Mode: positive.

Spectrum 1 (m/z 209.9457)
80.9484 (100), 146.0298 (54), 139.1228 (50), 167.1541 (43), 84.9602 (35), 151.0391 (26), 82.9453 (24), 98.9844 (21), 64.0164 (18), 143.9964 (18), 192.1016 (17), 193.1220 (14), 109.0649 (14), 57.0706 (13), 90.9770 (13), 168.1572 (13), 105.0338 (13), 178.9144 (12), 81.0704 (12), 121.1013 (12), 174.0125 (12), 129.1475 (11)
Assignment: No confident match or formula. Eluted at 320 s.

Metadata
Source: Homo sapiens
Instrument: Q Exactive
Material: blood plasma
Project: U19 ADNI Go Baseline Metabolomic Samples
